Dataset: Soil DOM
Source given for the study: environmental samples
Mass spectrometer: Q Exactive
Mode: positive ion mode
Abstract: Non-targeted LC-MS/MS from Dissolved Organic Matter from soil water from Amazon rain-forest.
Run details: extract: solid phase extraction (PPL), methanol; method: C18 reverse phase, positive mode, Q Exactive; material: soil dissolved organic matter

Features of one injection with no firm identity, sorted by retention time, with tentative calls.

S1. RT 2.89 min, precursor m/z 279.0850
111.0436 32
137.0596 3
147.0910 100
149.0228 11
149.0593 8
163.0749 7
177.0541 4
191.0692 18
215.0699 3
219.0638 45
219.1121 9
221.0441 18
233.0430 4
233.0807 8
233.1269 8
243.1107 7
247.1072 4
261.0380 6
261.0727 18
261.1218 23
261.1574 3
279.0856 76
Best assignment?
Tentative composition C14H15O6+.

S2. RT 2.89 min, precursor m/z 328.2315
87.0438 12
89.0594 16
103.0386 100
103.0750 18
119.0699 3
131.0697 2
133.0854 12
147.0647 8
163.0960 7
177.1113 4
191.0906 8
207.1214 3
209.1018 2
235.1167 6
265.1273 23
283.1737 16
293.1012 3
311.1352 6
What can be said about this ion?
Likely formula C14H30O7 ([M+NH4]+, ion C14H34NO7+). Likely class: Organooxygen compounds. (p = 0.88).
Peaks:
- 87.0438 = C4H7O2+
- 89.0594 = C4H9O2+
- 103.0386 = C4H7O3+
- 103.0750 = C5H11O2+
- 133.0854 = C6H13O3+
- 147.0647 = C6H11O4+
- 163.0960 = C7H15O4+
- 283.1737 = C12H27O7+

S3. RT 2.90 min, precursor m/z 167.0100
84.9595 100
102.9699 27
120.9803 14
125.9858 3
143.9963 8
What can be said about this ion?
Reads as calcium adduct ion (CaC3H8N2O2Na+). (p = 0.86)

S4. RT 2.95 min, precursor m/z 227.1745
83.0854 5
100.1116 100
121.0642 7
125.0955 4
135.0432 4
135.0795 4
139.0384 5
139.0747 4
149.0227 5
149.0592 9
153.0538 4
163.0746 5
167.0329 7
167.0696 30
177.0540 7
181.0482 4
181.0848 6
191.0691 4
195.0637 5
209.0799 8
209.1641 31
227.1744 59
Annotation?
[M+H]+ of C12H22N2O2; best candidate, uncertain: 1,8-diazacyclotetradecane-2,7-dione, O=C1CCCCC(=O)NCCCCCCN1. This scan alone may not settle the call. (p = 0.59).
Ranked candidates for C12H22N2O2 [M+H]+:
- 1,8-diazacyclotetradecane-2,7-dione, O=C1CCCCC(=O)NCCCCCCN1, p=0.59
- something else, p=0.41
Peaks:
- 83.0854 = C6H11+
- 100.1116 = C6H14N+
- 121.0642 = C8H9O+
- 125.0955 = C8H13O+
- 139.0747 = C8H11O2+
- 209.1641 = C12H21N2O+
- 227.1744 = precursor

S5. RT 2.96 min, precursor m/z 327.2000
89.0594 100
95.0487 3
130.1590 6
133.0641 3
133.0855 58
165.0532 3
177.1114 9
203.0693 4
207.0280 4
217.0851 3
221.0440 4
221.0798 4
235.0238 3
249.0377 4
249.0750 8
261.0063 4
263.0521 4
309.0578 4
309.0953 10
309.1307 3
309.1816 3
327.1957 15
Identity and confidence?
[M+H]+ of C14H30O8, probably heptaethylene glycol, OCCOCCOCCOCCOCCOCCOCCO. (p = 0.85).
Ranked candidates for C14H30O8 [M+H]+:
- heptaethylene glycol, OCCOCCOCCOCCOCCOCCOCCO, p=0.85
- something else, p=0.15
Peaks:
- 89.0594 = C4H9O2+ (*CCOCCO)
- 133.0855 = C6H13O3+ (*CCOCCOCCO)
- 177.1114 = C8H17O4+ (*CCOCCOCCOCCO)

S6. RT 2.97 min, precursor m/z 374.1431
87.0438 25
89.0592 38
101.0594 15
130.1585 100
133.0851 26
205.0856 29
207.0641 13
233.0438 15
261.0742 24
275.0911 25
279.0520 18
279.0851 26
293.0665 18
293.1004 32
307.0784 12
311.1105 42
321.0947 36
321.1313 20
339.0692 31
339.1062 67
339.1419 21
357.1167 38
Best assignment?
Tentative composition C16H24NO9+. (p = 0.81).
Peaks:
- 87.0438 = C4H7O2+
- 89.0592 = C4H9O2+
- 101.0594 = C5H9O2+
- 133.0851 = C6H13O3+
- 205.0856 = C12H13O3+
- 207.0641 = C11H11O4+
- 261.0742 = C14H13O5+
- 275.0911 = C15H15O5+
- 279.0851 = C14H15O6+
- 293.1004 = C15H17O6+
- 311.1105 = C15H19O7+
- 321.0947 = C16H17O7+
- 339.1062 = C16H19O8+
- 357.1167 = C16H21O9+

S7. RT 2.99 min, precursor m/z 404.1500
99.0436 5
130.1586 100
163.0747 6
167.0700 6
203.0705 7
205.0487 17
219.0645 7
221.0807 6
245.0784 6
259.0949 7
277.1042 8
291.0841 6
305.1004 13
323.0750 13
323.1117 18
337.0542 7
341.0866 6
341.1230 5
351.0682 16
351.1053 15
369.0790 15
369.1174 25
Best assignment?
Small ions: 167.0700 C9H11O3+, 130.1586 C8H20N+, 99.0436 C5H7O2+.

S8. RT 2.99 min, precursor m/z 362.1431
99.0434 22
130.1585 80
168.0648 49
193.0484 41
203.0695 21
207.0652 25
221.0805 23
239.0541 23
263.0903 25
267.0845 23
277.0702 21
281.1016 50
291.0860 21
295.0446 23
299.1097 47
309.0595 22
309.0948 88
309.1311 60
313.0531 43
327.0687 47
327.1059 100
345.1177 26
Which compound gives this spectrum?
Tentative composition C15H24NO9+. (p = 0.83).
Peaks:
- 99.0434 = C5H7O2+
- 130.1585 = C8H20N+
- 168.0648 = C8H10NO3+
- 193.0484 = C10H9O4+
- 203.0695 = C12H11O3+
- 221.0805 = C12H13O4+
- 263.0903 = C14H15O5+
- 267.0845 = C13H15O6+
- 277.0702 = C14H13O6+
- 281.1016 = C14H17O6+
- 291.0860 = C15H15O6+
- 309.0948 = C15H17O7+
- 327.1059 = C15H19O8+
- 345.1177 = C15H21O9+
